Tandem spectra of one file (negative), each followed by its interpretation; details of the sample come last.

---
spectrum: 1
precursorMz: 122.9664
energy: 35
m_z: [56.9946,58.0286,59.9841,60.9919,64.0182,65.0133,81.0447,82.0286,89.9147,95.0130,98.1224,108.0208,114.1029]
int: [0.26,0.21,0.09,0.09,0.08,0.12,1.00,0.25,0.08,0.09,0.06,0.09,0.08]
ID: No confident formula. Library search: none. RT 2.7 min.

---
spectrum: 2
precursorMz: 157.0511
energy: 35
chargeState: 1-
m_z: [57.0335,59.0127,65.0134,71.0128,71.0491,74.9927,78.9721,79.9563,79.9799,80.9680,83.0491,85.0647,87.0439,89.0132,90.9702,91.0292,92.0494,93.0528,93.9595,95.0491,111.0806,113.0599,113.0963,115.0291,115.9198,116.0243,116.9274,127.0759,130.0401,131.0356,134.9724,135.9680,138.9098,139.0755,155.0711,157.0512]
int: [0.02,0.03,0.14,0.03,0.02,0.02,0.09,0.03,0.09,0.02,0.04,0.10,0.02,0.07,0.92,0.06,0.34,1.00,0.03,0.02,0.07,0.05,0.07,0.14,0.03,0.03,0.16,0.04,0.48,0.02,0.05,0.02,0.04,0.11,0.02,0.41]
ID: Ion formula probably C7H9O4-. This spectrum alone may not be enough to confirm it. The spectrum may be mixed. RT 2.8 min.

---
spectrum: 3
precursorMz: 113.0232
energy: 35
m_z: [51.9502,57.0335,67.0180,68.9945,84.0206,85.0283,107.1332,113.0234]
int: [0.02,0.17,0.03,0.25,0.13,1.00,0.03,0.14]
annotation: [null,"C3H5O- (C2O2 lost)",null,null,null,"C4H5O2- (CO lost)",null,"C5H5O3- precursor"]
ID: C5H5O3-; most likely C5H6O3 as [M-H]-. No structure assigned. Estimated probability 0.89. RT 2.9 min.
Chance of each structure for C5H6O3 [M-H]-: 0.33 CC1=C(O)C(=O)CO1 | 0.06 2-methyloxolane-3,4-dione, CC1OCC(=O)C1=O | 0.04 3-hydroxy-2H-pyran-5-one, O=C1C=C(O)COC1 | 0.57 not listed

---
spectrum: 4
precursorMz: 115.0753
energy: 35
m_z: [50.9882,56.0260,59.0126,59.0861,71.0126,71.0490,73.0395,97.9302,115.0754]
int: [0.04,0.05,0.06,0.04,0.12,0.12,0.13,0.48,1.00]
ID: Mass differences fit C4H8 to 59.0126. Low-mass fragments fit 73.0395 C2H5N2O-, 71.0126 C3H3O2-, 59.0861 C4H11-. No confident formula. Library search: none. RT 2.9 min.

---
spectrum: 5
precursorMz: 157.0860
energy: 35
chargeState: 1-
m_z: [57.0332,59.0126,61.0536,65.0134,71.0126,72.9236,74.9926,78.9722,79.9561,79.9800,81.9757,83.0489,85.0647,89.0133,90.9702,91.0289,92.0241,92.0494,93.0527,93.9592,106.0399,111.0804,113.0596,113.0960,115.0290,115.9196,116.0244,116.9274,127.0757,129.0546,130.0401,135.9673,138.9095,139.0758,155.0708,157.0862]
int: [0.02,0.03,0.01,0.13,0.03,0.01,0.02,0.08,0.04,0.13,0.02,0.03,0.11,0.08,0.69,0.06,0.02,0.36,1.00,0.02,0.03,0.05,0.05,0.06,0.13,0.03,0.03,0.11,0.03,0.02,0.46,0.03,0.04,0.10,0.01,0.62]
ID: Composition C8H13O3-; not identified further. The spectrum may be mixed. RT 3.0 min.

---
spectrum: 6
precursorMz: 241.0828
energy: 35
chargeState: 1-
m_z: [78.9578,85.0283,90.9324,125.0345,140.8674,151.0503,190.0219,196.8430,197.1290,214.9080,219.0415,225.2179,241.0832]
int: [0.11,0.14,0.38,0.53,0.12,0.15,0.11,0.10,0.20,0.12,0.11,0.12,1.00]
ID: Low-mass fragments fit 125.0345 C5H5N2O2-, 85.0283 C4H5O2-. No confident formula. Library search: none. RT 2.8 min.

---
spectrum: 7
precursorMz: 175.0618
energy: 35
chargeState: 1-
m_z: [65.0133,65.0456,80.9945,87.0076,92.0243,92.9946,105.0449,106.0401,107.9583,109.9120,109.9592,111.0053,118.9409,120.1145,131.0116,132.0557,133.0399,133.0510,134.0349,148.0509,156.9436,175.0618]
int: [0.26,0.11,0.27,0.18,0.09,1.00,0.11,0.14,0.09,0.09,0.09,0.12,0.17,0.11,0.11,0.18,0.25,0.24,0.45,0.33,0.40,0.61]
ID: Ion formula probably C8H7N4O-. A better scan would help confirm this. RT 2.8 min.

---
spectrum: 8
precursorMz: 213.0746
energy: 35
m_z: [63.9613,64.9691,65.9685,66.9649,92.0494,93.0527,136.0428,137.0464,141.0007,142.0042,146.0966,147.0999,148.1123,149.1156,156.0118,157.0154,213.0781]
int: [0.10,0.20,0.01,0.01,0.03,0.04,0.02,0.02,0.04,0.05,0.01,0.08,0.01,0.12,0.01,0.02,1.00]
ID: Low-mass fragments fit 92.0494 C6H6N-. No confident formula. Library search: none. The spectrum may be mixed. RT 2.6 min.

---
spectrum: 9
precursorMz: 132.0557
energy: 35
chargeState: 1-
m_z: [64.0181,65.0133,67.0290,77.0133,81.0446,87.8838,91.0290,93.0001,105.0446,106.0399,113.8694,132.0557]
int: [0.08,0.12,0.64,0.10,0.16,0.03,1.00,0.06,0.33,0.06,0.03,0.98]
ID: Mass differences fit HCN to 105.0446. Low-mass fragments fit 106.0399 C5H4N3-, 105.0446 C6H5N2-, 91.0290 C5H3N2-, 64.0181 C4H2N-. No confident formula. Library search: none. RT 2.7 min.

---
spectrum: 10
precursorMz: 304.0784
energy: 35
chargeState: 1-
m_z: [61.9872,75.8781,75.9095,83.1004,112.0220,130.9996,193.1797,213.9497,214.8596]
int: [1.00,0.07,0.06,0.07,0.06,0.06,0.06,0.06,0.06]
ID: No confident formula. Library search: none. RT 2.8 min.

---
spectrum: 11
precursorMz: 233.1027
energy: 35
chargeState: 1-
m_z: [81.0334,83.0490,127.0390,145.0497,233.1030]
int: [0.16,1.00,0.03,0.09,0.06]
annotation: ["C5H5O-","C5H7O-",null,"C6H9O4- (C4H8O2 lost)","C10H17O6- precursor"]
ID: Ion formula probably C10H17O6-. Estimated probability 0.72. RT 3.0 min.
Chance of each structure for C10H18O6 [M-H]-: 0.16 6-[2-(2-hydroxyethoxy)ethoxy]-6-oxohexanoic acid, O=C(O)CCCCC(=O)OCCOCCO | 0.03 6-(2,4-dihydroxybutoxy)-6-oxohexanoic acid, O=C(O)CCCCC(=O)OCC(O)CCO | 0.81 not listed

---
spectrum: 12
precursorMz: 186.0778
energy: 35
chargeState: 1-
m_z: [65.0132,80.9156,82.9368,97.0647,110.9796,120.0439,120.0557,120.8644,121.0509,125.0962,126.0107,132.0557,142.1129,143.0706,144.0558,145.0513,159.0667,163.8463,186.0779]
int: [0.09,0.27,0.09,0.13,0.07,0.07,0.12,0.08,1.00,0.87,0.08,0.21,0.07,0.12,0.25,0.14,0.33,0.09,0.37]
annotation: ["C3HN2-",null,null,null,null,null,"C6H6N3- (C3H2N2 lost)",null,"C5H5N4- (C4H3N lost)",null,null,"C7H6N3- (C2H2N2 lost)",null,null,"C8H6N3- (CH2N2 lost)","C7H5N4- (C2H3N lost)","C8H7N4- (HCN lost)",null,"C9H8N5- precursor"]
ID: Composition C9H8N5-; not identified further. A better scan would help confirm this. Estimated probability 0.97. RT 2.7 min.

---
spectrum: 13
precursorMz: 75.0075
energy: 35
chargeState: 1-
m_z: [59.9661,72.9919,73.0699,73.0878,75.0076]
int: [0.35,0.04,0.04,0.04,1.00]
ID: Likely inorganic or metal-containing ion. A better scan would help confirm this. Estimated probability 0.78. RT 2.7 min.

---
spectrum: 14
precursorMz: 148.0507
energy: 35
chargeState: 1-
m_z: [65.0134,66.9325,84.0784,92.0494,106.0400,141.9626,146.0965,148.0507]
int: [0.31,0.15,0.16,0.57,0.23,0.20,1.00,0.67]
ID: Mass differences fit C2H2O to 106.0400. Low-mass fragments fit 106.0400 C5H4N3-, 92.0494 C6H6N-. No confident formula. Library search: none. RT 2.9 min.

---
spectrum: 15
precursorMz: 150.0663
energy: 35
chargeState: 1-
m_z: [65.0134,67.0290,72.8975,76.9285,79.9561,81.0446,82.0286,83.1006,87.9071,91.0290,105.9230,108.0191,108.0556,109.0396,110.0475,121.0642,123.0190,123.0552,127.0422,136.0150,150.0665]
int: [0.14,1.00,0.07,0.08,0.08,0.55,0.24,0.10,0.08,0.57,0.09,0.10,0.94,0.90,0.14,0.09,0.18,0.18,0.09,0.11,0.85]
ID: Mass differences fit HCN to 123.0552, C2H2O to 108.0556. Low-mass fragments fit 123.0552 C6H7N2O-, 109.0396 C5H5N2O-, 108.0556 C5H6N3-, 108.0191 C4H2N3O-, 91.0290 C5H3N2-, 82.0286 C4H4NO-, 81.0446 C4H5N2-, 67.0290 C3H3N2-. No confident formula. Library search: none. RT 2.9 min.

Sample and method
Instrument: Q Exactive
Study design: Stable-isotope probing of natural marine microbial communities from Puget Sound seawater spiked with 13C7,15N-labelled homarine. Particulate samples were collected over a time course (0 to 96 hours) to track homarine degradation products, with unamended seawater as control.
This injection: material: marine particulate matter on filter; latitude and longitude as deposited: 48.15 N, 123.01 W; treatment: 13C7,15N-labelled homarine; setting: Puget Sound seawater, 8 m depth, summer; time: 24 hours; dose: 90 nM; method: HILIC negative mode DDA
Study: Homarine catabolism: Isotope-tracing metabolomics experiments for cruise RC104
